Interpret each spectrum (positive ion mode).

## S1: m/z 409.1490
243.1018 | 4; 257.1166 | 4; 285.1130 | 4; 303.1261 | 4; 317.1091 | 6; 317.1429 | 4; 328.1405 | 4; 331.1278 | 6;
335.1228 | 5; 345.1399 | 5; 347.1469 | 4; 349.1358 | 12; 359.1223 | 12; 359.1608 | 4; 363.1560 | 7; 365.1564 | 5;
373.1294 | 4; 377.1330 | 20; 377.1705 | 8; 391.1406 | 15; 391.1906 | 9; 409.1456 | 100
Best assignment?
Ion formula probably C20H25O9+. RT 257 s.

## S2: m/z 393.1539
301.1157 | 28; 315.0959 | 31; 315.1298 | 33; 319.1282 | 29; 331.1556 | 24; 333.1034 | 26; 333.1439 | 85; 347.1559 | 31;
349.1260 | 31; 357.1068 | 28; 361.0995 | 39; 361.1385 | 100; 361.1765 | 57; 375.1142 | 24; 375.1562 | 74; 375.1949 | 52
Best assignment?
Composition C20H25O8+; not identified further. This scan alone may not settle the call. RT 262 s.

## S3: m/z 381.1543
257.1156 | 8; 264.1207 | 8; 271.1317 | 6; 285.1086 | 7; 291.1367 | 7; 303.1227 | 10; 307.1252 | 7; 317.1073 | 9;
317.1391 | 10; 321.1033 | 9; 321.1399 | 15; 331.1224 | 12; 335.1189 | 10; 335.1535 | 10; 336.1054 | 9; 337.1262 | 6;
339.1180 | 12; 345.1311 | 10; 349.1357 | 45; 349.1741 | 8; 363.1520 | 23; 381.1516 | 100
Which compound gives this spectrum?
Composition C19H25O8+; not identified further. This scan alone may not settle the call. RT 270 s.

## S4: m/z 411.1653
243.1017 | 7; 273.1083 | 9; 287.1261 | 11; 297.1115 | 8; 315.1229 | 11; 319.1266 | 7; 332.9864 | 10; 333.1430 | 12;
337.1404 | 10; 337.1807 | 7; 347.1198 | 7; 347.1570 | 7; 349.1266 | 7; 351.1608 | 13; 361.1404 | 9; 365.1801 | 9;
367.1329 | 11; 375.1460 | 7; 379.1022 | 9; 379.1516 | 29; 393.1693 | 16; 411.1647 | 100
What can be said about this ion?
Ion formula probably C20H27O9+. This scan alone may not settle the call. RT 270 s.

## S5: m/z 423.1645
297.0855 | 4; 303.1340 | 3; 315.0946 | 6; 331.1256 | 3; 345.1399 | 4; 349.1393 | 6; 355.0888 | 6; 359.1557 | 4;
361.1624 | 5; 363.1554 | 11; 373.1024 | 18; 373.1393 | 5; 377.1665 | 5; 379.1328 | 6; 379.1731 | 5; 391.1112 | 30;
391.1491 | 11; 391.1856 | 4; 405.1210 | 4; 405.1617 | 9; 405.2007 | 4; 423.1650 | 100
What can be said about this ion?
Ion formula probably C21H27O9+. This scan alone may not settle the call. RT 281 s.

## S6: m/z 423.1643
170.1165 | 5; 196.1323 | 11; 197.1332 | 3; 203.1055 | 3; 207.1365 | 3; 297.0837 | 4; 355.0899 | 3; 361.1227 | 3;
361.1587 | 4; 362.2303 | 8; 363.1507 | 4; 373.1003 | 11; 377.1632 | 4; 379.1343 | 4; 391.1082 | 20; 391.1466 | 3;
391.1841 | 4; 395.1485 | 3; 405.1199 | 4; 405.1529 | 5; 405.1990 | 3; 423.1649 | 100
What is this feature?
Ion formula probably C21H27O9+. This scan alone may not settle the call. RT 283 s.

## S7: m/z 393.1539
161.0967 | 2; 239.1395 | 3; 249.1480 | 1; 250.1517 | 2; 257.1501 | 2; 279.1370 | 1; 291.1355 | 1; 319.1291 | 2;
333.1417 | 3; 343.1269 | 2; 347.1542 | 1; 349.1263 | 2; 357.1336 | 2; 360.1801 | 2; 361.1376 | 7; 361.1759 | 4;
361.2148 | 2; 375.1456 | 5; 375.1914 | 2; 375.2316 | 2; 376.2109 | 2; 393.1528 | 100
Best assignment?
Composition C20H25O8+; not identified further. This scan alone may not settle the call. RT 283 s.

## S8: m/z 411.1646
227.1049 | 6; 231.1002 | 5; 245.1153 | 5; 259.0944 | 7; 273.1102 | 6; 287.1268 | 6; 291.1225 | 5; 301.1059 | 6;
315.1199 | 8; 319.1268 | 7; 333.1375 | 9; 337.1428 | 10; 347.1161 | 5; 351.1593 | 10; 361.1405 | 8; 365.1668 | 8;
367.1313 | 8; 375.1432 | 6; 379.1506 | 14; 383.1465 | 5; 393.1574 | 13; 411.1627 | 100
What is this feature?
Likely formula C20H26O9 ([M+H]+, ion C20H27O9+). RT 283 s.

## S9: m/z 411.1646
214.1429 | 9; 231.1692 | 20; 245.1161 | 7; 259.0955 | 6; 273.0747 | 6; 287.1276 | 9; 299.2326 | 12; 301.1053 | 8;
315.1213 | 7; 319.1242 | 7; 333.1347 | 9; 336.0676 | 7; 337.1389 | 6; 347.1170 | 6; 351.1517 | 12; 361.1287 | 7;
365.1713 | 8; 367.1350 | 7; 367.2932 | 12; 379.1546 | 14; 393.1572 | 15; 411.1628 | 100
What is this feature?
Ion formula probably C20H27O9+. RT 288 s.

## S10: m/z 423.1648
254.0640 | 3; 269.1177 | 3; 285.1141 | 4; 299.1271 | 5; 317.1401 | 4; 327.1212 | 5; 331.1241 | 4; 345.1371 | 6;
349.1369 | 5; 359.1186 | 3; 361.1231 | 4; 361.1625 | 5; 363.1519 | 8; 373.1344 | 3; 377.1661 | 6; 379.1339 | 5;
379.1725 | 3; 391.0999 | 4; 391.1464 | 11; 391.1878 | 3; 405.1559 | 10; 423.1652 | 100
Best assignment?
Likely formula C21H26O9 ([M+H]+, ion C21H27O9+). RT 297 s.

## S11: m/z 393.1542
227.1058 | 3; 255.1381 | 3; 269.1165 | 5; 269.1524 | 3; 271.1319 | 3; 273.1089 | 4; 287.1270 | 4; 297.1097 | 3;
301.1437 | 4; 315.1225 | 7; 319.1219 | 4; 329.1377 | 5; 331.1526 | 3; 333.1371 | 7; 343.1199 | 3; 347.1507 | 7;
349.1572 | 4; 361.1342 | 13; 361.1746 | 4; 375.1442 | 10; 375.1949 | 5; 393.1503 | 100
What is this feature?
Composition C20H25O8+; not identified further. This scan alone may not settle the call. RT 297 s.

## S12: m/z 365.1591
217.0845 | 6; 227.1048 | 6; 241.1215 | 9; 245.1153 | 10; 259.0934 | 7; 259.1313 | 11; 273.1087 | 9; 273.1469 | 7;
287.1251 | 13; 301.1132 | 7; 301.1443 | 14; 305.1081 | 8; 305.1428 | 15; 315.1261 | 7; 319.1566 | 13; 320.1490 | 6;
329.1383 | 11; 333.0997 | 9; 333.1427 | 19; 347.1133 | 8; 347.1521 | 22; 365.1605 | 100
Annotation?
No confident match or formula. RT 298 s.

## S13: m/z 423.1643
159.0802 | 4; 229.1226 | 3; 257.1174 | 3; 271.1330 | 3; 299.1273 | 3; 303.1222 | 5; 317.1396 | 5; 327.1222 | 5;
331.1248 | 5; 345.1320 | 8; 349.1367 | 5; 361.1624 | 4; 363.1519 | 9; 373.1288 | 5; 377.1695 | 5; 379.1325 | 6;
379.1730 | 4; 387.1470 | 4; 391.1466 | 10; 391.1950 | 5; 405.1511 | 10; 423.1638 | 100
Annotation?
Likely formula C21H26O9 ([M+H]+, ion C21H27O9+). RT 300 s.

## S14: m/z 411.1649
215.1062 | 7 <C14H15O2+>; 231.1000 | 7 <C14H15O3+>; 241.1207 | 6 <C16H17O2+>; 243.1366 | 7 <C16H19O2+>; 259.0952 | 7 <C15H15O4+>; 269.1157 | 8 <C17H17O3+>; 273.1093 | 8; 287.1257 | 9 <C17H19O4+>;
301.1064 | 7 <C17H17O5+>; 305.1351 | 9; 315.1212 | 9 <C18H19O5+>; 319.1197 | 10; 333.1332 | 10; 347.1518 | 9; 351.1603 | 13; 361.1301 | 10;
365.1656 | 8; 367.1336 | 8; 375.1418 | 7 <C20H23O7+>; 379.1450 | 17; 393.1541 | 14; 411.1627 | 100 <precursor>
Identity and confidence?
Ion formula probably C20H27O9+. RT 301 s.

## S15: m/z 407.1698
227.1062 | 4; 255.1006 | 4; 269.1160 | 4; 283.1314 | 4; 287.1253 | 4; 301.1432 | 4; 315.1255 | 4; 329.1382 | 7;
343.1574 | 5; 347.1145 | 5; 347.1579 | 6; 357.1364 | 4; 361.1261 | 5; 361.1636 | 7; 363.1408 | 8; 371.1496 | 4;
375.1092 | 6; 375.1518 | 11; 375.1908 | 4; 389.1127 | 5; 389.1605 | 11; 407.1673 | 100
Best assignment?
Ion formula probably C21H27O8+. RT 302 s.

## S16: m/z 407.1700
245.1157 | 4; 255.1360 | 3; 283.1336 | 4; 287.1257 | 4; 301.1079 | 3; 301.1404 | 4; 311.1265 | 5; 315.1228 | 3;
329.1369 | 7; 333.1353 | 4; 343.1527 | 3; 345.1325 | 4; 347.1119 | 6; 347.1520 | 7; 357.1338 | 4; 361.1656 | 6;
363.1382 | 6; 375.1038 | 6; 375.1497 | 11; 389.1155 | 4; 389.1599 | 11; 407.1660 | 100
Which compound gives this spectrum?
Likely formula C21H26O8 ([M+H]+, ion C21H27O8+). RT 307 s.

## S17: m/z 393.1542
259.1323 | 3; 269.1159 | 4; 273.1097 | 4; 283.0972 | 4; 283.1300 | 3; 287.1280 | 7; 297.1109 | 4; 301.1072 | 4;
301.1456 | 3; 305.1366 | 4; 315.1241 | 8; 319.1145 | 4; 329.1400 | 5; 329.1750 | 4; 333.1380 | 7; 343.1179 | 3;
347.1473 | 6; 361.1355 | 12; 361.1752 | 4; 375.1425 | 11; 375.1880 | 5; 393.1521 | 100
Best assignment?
Ion formula probably C20H25O8+. This scan alone may not settle the call. RT 307 s.

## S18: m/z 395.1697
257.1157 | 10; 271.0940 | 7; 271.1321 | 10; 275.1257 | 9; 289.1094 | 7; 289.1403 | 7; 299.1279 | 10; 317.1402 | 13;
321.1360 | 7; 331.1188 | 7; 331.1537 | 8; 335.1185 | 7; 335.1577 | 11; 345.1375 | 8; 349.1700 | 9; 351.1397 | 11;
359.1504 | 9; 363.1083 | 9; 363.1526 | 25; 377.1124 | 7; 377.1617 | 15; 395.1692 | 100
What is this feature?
Composition C20H27O8+; not identified further. This scan alone may not settle the call. RT 311 s.

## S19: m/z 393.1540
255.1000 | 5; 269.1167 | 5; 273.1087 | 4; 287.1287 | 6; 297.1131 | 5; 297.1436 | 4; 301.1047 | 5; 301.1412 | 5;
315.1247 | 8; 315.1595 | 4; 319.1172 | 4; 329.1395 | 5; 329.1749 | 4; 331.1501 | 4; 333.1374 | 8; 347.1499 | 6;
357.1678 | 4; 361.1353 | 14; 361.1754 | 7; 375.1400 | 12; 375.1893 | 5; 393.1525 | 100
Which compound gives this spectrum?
Ion formula probably C20H25O8+. This scan alone may not settle the call. RT 312 s.

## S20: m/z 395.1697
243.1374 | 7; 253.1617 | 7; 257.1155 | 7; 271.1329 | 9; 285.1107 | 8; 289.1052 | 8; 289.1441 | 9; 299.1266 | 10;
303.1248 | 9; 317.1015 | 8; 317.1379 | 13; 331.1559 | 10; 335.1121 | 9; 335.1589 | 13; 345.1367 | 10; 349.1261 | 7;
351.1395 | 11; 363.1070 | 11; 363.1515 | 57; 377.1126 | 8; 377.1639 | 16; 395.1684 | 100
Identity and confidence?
Likely formula C20H26O8 ([M+H]+, ion C20H27O8+). RT 314 s.

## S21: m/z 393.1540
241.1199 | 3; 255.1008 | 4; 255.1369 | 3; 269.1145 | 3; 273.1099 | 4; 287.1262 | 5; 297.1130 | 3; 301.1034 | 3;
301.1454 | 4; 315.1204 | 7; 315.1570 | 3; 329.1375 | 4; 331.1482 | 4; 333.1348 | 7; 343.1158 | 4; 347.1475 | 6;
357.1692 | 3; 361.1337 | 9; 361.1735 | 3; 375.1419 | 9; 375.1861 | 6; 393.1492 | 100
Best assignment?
Losses from the precursor: H2O to 375.1419, CH2O2 to 347.1475, CH2O2 + H2O to 329.1375. RT 316 s.

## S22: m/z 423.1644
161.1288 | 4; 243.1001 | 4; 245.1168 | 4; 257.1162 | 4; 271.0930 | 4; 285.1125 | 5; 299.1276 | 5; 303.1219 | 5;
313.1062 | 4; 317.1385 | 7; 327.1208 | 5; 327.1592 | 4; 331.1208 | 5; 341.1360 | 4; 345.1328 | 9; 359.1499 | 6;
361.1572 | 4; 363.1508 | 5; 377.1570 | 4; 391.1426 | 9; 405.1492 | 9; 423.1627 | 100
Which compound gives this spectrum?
Ion formula probably C21H27O9+. This scan alone may not settle the call. RT 316 s.

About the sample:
Source given for the study: environmental samples
Instrument: LTQ Orbitrap Elite
Sample: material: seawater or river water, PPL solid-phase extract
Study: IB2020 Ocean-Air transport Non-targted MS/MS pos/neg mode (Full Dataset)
